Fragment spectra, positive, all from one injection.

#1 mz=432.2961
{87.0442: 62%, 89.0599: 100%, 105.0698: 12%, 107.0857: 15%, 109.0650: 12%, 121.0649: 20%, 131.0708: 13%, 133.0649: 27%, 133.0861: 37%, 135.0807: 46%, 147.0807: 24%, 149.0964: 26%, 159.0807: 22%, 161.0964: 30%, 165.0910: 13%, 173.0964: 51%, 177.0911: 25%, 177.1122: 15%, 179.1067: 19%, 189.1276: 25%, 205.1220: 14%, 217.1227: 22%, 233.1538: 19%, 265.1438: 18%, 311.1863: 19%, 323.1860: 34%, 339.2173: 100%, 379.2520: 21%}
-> Ion formula probably C22H42NO7+. This ion alone may not settle the call. Eluted at 7.2 min.
Peak assignments: 87.0442 C4H7O2+; 89.0599 C4H9O2+; 105.0698 C8H9+; 107.0857 C8H11+; 109.0650 C7H9O+; 121.0649 C8H9O+; 131.0708 C6H11O3+; 133.0649 C9H9O+; 133.0861 C6H13O3+; 135.0807 C9H11O+; 147.0807 C10H11O+; 149.0964 C10H13O+; 159.0807 C11H11O+; 161.0964 C11H13O+; 165.0910 C10H13O2+; 173.0964 C12H13O+; 177.0911 C11H13O2+; 177.1122 C8H17O4+; 179.1067 C11H15O2+; 189.1276 C13H17O+; 205.1220 C13H17O2+; 217.1227 C14H17O2+; 233.1538 C15H21O2+; 339.2173 C19H31O5+ (loss of C3H11NO2)

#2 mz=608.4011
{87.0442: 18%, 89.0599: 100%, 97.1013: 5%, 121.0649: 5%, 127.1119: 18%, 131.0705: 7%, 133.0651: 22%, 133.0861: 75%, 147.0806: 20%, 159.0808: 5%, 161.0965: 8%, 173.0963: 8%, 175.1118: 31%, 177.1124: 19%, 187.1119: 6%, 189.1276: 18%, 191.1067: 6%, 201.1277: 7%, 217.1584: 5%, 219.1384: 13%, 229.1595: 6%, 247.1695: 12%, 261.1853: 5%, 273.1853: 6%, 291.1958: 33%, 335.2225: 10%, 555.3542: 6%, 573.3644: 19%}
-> Neutral losses: H2O + NH3 to 573.3644. Ranked ion formulas (unconfirmed): C30H58NO11+, score 0.51. The first would be C30H54O11 as [M+NH4]+. Under C30H58NO11+: fragments: 573.3644 C30H53O10+, 555.3542 C30H51O9+, 291.1958 C18H27O3+, 273.1853 C18H25O2+, 261.1853 C17H25O2+, 247.1695 C16H23O2+, 229.1595 C16H21O+, 219.1384 C14H19O2+, 217.1584 C15H21O+, 201.1277 C14H17O+, 191.1067 C12H15O2+, 189.1276 C13H17O+, 187.1119 C13H15O+, 177.1124 C8H17O4+, 175.1118 C12H15O+, 173.0963 C12H13O+, 161.0965 C11H13O+, 159.0808 C11H11O+, 147.0806 C10H11O+, 133.0861 C6H13O3+, 133.0651 C9H9O+, 131.0705 C6H11O3+, 127.1119 C8H15O+, 121.0649 C8H9O+, 97.1013 C7H13+, 89.0599 C4H9O2+, 87.0442 C4H7O2+. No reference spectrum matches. Eluted at 7.3 min.

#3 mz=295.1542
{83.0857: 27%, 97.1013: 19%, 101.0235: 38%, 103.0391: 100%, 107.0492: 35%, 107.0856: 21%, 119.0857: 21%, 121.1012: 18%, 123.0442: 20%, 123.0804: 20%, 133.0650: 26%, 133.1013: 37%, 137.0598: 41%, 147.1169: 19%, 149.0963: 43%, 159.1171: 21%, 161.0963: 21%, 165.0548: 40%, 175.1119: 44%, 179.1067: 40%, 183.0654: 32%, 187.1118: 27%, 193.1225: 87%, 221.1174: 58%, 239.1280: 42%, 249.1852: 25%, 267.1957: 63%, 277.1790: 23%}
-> Ion formula probably C16H23O5+. Eluted at 9.0 min.
Peak assignments: 83.0857 C6H11+; 97.1013 C7H13+; 101.0235 C4H5O3+; 103.0391 C4H7O3+; 107.0492 C7H7O+; 107.0856 C8H11+; 119.0857 C9H11+; 121.1012 C9H13+; 123.0442 C7H7O2+; 123.0804 C8H11O+; 133.0650 C9H9O+; 133.1013 C10H13+; 137.0598 C8H9O2+; 147.1169 C11H15+; 149.0963 C10H13O+; 159.1171 C12H15+; 161.0963 C11H13O+; 165.0548 C9H9O3+; 175.1119 C12H15O+; 179.1067 C11H15O2+; 183.0654 C9H11O4+; 187.1118 C13H15O+; 193.1225 C12H17O2+; 221.1174 C13H17O3+ (loss of C3H6O2); 239.1280 C13H19O4+ (loss of C3H4O)

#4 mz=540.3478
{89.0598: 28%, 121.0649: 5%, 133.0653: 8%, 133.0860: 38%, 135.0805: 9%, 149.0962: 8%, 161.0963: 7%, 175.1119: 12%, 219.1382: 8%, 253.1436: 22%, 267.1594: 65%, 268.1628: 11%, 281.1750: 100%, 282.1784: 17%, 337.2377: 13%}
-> Ranked ion formulas (unconfirmed): C26H55NO6PS+, score 0.73. The first would be C26H54NO6PS as [M+H]+. Under C26H55NO6PS+: fragments: 219.1382 C14H19O2+, 175.1119 C12H15O+, 161.0963 C11H13O+, 149.0962 C10H13O+, 135.0805 C9H11O+, 133.0653 C9H9O+, 121.0649 C8H9O+. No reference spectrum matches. Eluted at 7.3 min.

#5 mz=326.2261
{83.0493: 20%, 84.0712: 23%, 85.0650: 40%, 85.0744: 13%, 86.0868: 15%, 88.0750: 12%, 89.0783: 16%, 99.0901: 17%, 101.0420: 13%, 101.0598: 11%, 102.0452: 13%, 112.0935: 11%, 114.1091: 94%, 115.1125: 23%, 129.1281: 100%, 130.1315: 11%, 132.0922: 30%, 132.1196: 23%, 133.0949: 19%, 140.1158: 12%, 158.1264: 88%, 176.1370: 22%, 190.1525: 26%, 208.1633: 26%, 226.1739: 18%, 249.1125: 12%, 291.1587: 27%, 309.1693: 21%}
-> By mass alone: 129.1281 C8H17O+, 101.0598 C5H9O2+, 85.0650 C5H9O+, 83.0493 C5H7O+. No confident formula. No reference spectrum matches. Eluted at 7.7 min.

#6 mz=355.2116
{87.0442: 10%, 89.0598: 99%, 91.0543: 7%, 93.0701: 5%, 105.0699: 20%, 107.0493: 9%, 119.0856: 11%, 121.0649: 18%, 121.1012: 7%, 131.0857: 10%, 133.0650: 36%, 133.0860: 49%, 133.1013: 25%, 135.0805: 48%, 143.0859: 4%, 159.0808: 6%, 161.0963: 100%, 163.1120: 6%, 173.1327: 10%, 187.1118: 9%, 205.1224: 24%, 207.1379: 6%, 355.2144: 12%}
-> Likely formula C19H30O6 ([M+H]+, ion C19H31O6+). Eluted at 9.0 min.
Peak assignments: 87.0442 C4H7O2+; 89.0598 C4H9O2+; 91.0543 C7H7+; 93.0701 C7H9+; 105.0699 C8H9+; 107.0493 C7H7O+; 119.0856 C9H11+; 121.0649 C8H9O+; 121.1012 C9H13+; 131.0857 C10H11+; 133.0650 C9H9O+; 133.0860 C6H13O3+; 133.1013 C10H13+; 135.0805 C9H11O+; 143.0859 C11H11+; 159.0808 C11H11O+; 161.0963 C11H13O+; 163.1120 C11H15O+; 173.1327 C13H17+; 187.1118 C13H15O+; 205.1224 C13H17O2+; 207.1379 C13H19O2+; 355.2144 precursor

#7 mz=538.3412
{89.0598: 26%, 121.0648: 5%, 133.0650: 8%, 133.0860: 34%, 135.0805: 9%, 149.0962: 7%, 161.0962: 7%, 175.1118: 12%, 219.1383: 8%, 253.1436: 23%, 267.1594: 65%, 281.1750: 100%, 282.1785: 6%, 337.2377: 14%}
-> By mass alone: 149.0962 C10H13O+, 135.0805 C9H11O+, 133.0860 C6H13O3+, 121.0648 C8H9O+, 89.0598 C4H9O2+. Possible markers: 133.0860 (polyethylene glycol unit), 89.0598 (polyethylene glycol unit). No confident formula. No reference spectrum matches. Eluted at 7.4 min.

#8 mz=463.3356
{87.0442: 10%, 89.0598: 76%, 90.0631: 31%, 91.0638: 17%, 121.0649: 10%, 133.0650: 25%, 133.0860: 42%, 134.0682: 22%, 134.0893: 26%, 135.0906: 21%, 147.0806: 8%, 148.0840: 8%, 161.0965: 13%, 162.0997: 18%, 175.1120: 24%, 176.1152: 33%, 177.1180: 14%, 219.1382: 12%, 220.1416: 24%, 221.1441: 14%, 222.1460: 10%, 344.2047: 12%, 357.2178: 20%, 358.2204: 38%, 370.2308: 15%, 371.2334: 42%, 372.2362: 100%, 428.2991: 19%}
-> Neutral losses: H2O + NH3 to 428.2991. By mass alone: 133.0860 C6H13O3+, 121.0649 C8H9O+, 89.0598 C4H9O2+, 87.0442 C4H7O2+. Possible markers: 133.0860 (polyethylene glycol unit), 89.0598 (polyethylene glycol unit). No confident formula. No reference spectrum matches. Eluted at 9.0 min.

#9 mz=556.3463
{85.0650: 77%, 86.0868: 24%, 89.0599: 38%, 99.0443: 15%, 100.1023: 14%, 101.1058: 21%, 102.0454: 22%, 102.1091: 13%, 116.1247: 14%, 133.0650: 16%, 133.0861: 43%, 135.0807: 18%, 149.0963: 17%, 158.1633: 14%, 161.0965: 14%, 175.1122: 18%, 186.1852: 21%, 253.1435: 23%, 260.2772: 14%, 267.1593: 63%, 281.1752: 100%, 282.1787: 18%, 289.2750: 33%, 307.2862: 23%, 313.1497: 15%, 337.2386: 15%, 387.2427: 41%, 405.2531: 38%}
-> Ion formula probably C29H50NO9+. This spectrum alone may not be enough to confirm it. Eluted at 7.3 min.
Candidates for C29H49NO9 [M+H]+, with the chance of each: CCC1OC(=O)C(C)C(O)C(C)C(OC2OC(C)CC(N(C)C)C2O)C2(C)CC(C)C3(OC1(C)C=C3CO)O2, p=12%; something else, p=88%
Peak assignments: 85.0650 C5H9O+; 89.0599 C4H9O2+; 99.0443 C5H7O2+; 133.0650 C9H9O+; 133.0861 C6H13O3+; 135.0807 C9H11O+; 149.0963 C10H13O+; 161.0965 C11H13O+; 175.1122 C12H15O+; 186.1852 C11H24NO+; 253.1435 C14H21O4+; 267.1593 C15H23O4+; 281.1752 C16H25O4+; 289.2750 C17H37O3+; 313.1497 C12H25O9+; 337.2386 C20H33O4+

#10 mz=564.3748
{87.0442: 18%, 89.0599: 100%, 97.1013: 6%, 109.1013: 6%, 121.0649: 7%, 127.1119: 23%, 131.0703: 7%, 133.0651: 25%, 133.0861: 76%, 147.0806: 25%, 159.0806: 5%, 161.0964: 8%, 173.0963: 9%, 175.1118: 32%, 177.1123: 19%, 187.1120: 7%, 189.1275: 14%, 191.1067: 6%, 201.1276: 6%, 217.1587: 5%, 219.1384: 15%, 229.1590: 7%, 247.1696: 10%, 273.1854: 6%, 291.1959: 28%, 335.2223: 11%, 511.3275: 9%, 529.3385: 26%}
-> Ion formula probably C28H54NO10+. Eluted at 7.2 min.
Peak assignments: 87.0442 C4H7O2+; 89.0599 C4H9O2+; 97.1013 C7H13+; 109.1013 C8H13+; 121.0649 C8H9O+; 127.1119 C8H15O+; 131.0703 C6H11O3+; 133.0651 C9H9O+; 133.0861 C6H13O3+; 147.0806 C10H11O+; 159.0806 C11H11O+; 161.0964 C11H13O+; 173.0963 C12H13O+; 175.1118 C12H15O+; 177.1123 C8H17O4+; 187.1120 C13H15O+; 189.1275 C13H17O+; 191.1067 C12H15O2+; 201.1276 C14H17O+; 217.1587 C15H21O+; 219.1384 C14H19O2+; 229.1590 C16H21O+; 247.1696 C16H23O2+; 273.1854 C18H25O2+; 291.1959 C18H27O3+; 511.3275 C28H47O8+ (loss of 2 H2O + NH3); 529.3385 C28H49O9+ (loss of H2O + NH3)

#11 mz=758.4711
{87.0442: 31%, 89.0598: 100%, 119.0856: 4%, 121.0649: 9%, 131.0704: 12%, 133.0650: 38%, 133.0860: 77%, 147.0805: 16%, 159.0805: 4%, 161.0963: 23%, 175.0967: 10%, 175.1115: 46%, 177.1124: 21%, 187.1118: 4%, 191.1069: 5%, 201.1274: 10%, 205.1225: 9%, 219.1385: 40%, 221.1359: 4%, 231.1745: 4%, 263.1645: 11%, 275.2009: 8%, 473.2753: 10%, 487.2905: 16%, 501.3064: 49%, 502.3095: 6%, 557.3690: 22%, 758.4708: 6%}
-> By mass alone: 133.0860 C6H13O3+, 131.0704 C6H11O3+, 121.0649 C8H9O+, 89.0598 C4H9O2+, 87.0442 C4H7O2+. Possible markers: 133.0860 (polyethylene glycol unit), 89.0598 (polyethylene glycol unit). Ranked ion formulas (unconfirmed): C39H68NO13+, score 0.14. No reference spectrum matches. Eluted at 8.0 min.

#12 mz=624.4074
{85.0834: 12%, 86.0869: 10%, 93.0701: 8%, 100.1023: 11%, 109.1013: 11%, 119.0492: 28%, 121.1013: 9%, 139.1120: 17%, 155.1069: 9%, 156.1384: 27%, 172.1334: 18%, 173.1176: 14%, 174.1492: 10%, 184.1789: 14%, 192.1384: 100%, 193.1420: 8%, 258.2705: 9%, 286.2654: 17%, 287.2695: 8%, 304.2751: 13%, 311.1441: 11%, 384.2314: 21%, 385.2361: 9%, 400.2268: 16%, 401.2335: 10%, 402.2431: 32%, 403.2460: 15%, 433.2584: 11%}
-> By mass alone: 174.1492 C9H20NO2+, 173.1176 C9H17O3+, 172.1334 C9H18NO2+, 156.1384 C9H18NO+, 155.1069 C9H15O2+, 139.1120 C9H15O+, 121.1013 C9H13+, 109.1013 C8H13+, 93.0701 C7H9+. No confident formula. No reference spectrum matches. Eluted at 8.0 min.

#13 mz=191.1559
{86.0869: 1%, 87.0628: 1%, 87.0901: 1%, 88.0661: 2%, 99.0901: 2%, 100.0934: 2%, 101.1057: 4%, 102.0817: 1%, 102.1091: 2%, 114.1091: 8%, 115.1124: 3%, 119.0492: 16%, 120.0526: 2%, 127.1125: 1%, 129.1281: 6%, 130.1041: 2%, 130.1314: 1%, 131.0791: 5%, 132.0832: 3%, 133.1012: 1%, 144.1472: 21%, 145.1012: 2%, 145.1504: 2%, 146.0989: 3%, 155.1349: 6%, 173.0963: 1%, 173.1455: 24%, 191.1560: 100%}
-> Neutral losses: H2O to 173.1455, 2 H2O to 155.1349, C2H7N to 146.0989, C3H9N to 132.0832. By mass alone: 145.1012 C11H13+, 133.1012 C10H13+. No confident formula. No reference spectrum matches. Eluted at 8.0 min.

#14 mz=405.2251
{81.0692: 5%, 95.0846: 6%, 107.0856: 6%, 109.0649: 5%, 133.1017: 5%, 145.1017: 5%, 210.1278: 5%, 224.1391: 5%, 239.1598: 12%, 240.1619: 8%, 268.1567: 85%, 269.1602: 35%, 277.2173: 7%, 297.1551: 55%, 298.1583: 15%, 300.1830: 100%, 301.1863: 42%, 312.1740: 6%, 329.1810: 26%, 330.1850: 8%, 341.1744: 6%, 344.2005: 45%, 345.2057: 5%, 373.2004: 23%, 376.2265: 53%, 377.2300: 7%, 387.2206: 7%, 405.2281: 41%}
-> By mass alone: 145.1017 C11H13+, 133.1017 C10H13+, 107.0856 C8H11+. No confident formula. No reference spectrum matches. Eluted at 7.8 min.

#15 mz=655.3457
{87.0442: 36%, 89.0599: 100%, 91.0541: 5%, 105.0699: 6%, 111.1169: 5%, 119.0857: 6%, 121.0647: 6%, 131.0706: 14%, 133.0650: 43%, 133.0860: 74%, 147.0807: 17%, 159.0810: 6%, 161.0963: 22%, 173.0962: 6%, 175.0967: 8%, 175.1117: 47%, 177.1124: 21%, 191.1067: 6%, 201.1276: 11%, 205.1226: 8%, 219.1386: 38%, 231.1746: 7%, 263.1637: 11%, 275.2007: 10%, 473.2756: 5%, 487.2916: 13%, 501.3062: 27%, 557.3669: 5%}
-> By mass alone: 133.0860 C6H13O3+, 131.0706 C6H11O3+, 121.0647 C8H9O+, 119.0857 C9H11+, 105.0699 C8H9+, 89.0599 C4H9O2+, 87.0442 C4H7O2+. Possible markers: 133.0860 (polyethylene glycol unit), 89.0599 (polyethylene glycol unit). Ranked ion formulas (unconfirmed): C30H56O13P+, score 0.31; C37H51O10+, score 0.17; C35H52NaO10+, score 0.13. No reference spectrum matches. Eluted at 7.0 min.

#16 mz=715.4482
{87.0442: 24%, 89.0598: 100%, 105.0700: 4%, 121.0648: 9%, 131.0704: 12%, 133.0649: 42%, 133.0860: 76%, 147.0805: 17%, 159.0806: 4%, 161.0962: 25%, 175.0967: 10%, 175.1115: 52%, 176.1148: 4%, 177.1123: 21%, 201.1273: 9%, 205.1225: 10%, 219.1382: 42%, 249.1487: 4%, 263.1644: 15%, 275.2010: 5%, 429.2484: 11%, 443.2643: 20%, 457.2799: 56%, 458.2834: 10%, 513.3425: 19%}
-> By mass alone: 133.0860 C6H13O3+, 131.0704 C6H11O3+, 121.0648 C8H9O+, 89.0598 C4H9O2+, 87.0442 C4H7O2+. Possible markers: 133.0860 (polyethylene glycol unit), 89.0598 (polyethylene glycol unit). No confident formula. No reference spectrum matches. Eluted at 7.9 min.

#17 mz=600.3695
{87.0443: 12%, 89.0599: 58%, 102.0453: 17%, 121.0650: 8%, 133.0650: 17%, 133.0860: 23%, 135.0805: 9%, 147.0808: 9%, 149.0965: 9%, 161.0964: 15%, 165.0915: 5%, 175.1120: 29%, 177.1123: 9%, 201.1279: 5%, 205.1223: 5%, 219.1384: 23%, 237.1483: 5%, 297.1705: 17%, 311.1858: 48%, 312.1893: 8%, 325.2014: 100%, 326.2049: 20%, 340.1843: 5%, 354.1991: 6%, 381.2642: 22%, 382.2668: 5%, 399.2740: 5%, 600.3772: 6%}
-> By mass alone: 149.0965 C10H13O+, 135.0805 C9H11O+, 133.0860 C6H13O3+, 121.0650 C8H9O+, 89.0599 C4H9O2+, 87.0443 C4H7O2+. Possible markers: 133.0860 (polyethylene glycol unit), 89.0599 (polyethylene glycol unit). No confident formula. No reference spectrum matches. Eluted at 7.5 min.

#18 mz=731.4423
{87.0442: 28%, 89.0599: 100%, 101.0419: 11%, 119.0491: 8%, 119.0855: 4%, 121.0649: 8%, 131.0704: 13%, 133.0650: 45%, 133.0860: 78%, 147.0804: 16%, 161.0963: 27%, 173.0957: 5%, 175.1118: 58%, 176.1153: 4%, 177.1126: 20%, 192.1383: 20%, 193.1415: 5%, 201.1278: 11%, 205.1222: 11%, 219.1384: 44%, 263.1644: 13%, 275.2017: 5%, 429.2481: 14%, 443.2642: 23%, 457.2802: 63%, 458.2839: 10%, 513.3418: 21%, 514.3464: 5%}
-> Ion formula probably C34H67O16+. Eluted at 7.9 min.
Candidates for C34H70O18 [M+H-2H2O]+, with the chance of each: HO-PEG17-OH, OCCOCCOCCOCCOCCOCCOCCOCCOCCOCCOCCOCCOCCOCCOCCOCCOCCO, p=30%; something else, p=70%
Peak assignments: 87.0442 C4H7O2+; 89.0599 C4H9O2+; 119.0491 C8H7O+; 119.0855 C9H11+; 121.0649 C8H9O+; 131.0704 C6H11O3+; 133.0650 C9H9O+; 133.0860 C6H13O3+; 147.0804 C10H11O+; 161.0963 C11H13O+; 173.0957 C12H13O+; 175.1118 C12H15O+; 177.1126 C8H17O4+; 201.1278 C14H17O+; 205.1222 C13H17O2+; 219.1384 C14H19O2+; 263.1644 C16H23O3+; 275.2017 C18H27O2+

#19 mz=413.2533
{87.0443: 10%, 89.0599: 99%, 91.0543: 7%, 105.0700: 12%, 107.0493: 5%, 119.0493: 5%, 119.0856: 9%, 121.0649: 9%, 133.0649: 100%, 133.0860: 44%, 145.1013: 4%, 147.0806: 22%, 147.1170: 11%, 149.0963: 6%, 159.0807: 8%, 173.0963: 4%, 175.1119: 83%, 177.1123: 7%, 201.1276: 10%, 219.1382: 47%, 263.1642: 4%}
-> Ion formula probably C22H37O7+. Eluted at 9.0 min.
Peak assignments: 87.0443 C4H7O2+; 89.0599 C4H9O2+; 91.0543 C7H7+; 105.0700 C8H9+; 107.0493 C7H7O+; 119.0493 C8H7O+; 119.0856 C9H11+; 121.0649 C8H9O+; 133.0649 C9H9O+; 133.0860 C6H13O3+; 145.1013 C11H13+; 147.0806 C10H11O+; 147.1170 C11H15+; 149.0963 C10H13O+; 159.0807 C11H11O+; 173.0963 C12H13O+; 175.1119 C12H15O+; 177.1123 C8H17O4+; 201.1276 C14H17O+; 219.1382 C14H19O2+; 263.1642 C16H23O3+

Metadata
Source given for the study: environmental samples
MS platform: Q Exactive
Study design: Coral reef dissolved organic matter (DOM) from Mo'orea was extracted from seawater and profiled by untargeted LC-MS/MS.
Setting: coral reef, Mo'orea
Material: seawater DOM (PPL extract)
Method: Q Exactive LC-MS/MS, PPL extract
Title: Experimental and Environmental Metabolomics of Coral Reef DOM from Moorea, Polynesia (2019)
